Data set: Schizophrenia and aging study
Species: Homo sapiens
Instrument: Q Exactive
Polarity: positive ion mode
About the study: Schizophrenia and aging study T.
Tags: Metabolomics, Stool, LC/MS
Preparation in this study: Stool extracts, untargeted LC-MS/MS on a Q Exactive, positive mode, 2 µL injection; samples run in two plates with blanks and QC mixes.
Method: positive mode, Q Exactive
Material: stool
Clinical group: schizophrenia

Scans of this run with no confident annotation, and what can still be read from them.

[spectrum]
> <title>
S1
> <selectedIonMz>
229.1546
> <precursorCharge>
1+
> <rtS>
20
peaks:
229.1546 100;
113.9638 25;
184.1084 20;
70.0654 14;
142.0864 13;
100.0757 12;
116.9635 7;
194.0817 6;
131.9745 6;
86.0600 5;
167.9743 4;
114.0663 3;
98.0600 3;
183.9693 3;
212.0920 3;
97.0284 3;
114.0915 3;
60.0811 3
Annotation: Ion formula C11H21N2O3+; adduct and structure open. This scan alone may not settle the call.

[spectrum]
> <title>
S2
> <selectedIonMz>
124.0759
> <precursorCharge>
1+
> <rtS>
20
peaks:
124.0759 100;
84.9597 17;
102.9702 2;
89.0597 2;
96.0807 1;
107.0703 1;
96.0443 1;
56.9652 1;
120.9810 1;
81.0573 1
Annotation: Ion formula C7H10NO+; adduct and structure open. This scan alone may not settle the call.

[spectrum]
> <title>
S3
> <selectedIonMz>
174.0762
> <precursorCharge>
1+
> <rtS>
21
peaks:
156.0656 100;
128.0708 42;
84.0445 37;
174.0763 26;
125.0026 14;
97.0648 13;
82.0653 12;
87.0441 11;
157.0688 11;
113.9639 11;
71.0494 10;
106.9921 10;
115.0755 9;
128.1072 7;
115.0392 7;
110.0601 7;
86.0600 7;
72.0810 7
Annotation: Ion formula C7H12NO4+; adduct and structure open. This scan alone may not settle the call. Estimated probability 0.97.
Annotated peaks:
71.0494: C4H7O+ (C3H5NO3 lost)
72.0810: C4H10N+ (C3H2O4 lost)
82.0653: C5H8N+ (C2H4O4 lost)
84.0445: C4H6NO+ (C3H6O3 lost)
86.0600: C4H8NO+ (C3H4O3 lost)
87.0441: C4H7O2+ (C3H5NO2 lost)
97.0648: C6H9O+ (CH3NO3 lost)
110.0601: C6H8NO+ (CH2O2 + H2O lost)
115.0392: C5H7O3+ (C2H5NO lost)
115.0755: C6H11O2+ (CHNO2 lost)
128.0708: C6H10NO2+ (CH2O2 lost)
156.0656: C7H10NO3+ (H2O lost)
174.0763: C7H12NO4+ precursor

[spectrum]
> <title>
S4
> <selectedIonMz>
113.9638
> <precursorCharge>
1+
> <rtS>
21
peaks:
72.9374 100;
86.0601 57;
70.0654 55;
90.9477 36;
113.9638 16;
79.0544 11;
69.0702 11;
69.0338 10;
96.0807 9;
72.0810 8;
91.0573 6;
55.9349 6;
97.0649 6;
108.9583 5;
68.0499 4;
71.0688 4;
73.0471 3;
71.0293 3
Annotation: Reads as iron adduct ion (FeC2H4NO+). This scan alone may not settle the call. Estimated probability 0.95.

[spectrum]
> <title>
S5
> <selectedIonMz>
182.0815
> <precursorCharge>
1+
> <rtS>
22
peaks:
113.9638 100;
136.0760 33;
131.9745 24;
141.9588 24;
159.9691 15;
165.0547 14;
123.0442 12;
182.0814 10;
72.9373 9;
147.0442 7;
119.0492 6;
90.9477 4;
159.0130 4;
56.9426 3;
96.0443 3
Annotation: Ion formula C9H12NO3+; adduct and structure open. Much of the strong signal is not assigned to this ion.

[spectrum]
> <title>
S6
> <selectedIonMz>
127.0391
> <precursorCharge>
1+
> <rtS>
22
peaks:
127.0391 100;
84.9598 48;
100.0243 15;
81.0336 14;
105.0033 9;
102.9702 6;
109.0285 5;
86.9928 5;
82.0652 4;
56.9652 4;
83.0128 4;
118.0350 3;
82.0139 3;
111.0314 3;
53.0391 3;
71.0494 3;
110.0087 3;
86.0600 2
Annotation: Ion formula C6H7O3+; adduct and structure open. This scan alone may not settle the call.

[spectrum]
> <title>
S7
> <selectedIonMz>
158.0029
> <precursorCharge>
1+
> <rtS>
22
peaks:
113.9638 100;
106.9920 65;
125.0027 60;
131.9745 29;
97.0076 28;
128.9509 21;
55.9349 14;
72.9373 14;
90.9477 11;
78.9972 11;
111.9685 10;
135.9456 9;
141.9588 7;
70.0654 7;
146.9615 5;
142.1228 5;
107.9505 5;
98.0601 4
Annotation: Likely inorganic or metal-containing ion. Estimated probability 0.80.

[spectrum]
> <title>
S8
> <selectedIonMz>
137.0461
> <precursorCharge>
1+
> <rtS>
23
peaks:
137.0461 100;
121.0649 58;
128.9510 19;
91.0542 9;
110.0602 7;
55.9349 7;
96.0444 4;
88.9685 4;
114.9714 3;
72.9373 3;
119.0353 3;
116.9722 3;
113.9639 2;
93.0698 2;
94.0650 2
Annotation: Ion formula probably C5H5N4O+.

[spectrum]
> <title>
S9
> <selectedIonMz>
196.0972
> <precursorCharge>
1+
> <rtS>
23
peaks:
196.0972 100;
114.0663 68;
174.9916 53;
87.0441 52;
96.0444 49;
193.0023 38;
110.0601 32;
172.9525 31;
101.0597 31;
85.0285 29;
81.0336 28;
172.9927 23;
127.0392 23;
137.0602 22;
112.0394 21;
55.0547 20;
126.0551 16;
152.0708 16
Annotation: Ion formula probably C10H14NO3+. Estimated probability 0.69.
Annotated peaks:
55.0547: C4H7+ (C6H7NO3 lost)
81.0336: C5H5O+ (C5H9NO2 lost)
85.0285: C4H5O2+ (C6H9NO lost)
87.0441: C4H7O2+ (C6H7NO lost)
96.0444: C5H6NO+ (C5H8O2 lost)
101.0597: C5H9O2+ (C5H5NO lost)
110.0601: C6H8NO+ (C4H6O2 lost)
112.0394: C5H6NO2+ (C5H8O lost)
126.0551: C6H8NO2+ (C4H6O lost)
127.0392: C6H7O3+ (C4H7N lost)
137.0602: C8H9O2+ (C2H5NO lost)
152.0708: C8H10NO2+ (C2H4O lost)
196.0972: C10H14NO3+ precursor

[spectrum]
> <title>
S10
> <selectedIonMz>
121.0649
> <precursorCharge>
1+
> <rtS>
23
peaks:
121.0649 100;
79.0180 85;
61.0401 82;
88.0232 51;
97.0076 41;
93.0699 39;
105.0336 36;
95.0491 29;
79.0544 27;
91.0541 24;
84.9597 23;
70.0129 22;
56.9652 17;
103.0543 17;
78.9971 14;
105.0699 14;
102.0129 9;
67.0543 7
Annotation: Ion formula C8H9O+; adduct and structure open.

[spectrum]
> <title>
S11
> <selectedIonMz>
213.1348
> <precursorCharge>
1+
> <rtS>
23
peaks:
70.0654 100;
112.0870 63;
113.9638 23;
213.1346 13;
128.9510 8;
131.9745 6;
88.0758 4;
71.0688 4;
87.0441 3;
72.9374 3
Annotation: Ion formula probably C9H17N4O2+. Estimated probability 0.84.
Annotated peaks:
70.0654: C4H8N+ (C5H9N3O2 lost)
88.0758: C4H10NO+ (C5H7N3O lost)
112.0870: C5H10N3+ (C4H7NO2 lost)
213.1346: C9H17N4O2+ precursor

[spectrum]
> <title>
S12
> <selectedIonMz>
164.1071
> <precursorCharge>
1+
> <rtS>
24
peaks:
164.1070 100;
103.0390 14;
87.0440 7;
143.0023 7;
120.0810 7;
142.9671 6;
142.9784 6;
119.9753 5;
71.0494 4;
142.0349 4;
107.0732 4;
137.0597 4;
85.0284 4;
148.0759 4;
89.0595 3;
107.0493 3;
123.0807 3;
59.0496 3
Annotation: Ion formula probably C10H14NO+.

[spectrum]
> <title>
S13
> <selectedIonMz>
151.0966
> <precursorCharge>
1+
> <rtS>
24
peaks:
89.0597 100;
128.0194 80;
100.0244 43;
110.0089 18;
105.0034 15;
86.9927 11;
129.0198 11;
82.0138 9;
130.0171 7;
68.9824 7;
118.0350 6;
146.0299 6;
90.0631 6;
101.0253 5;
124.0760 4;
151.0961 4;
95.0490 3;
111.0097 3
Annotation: [M+H]+ of C6H14O4; a weak lead is Triethylene glycol, OCCOCCOCCO or something close to it. Much of the strong signal is not assigned to this ion.

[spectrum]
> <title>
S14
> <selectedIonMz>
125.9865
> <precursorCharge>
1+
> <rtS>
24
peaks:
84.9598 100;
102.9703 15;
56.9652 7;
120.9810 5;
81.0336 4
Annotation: Reads as calcium adduct ion (CaC3H4NO2+). Estimated probability 0.65.

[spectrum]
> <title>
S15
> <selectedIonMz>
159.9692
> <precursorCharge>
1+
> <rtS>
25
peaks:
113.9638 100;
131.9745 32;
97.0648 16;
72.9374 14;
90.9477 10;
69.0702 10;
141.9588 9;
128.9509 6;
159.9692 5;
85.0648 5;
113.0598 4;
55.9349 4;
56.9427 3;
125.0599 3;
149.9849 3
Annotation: Likely inorganic or metal-containing ion. Estimated probability 0.80.
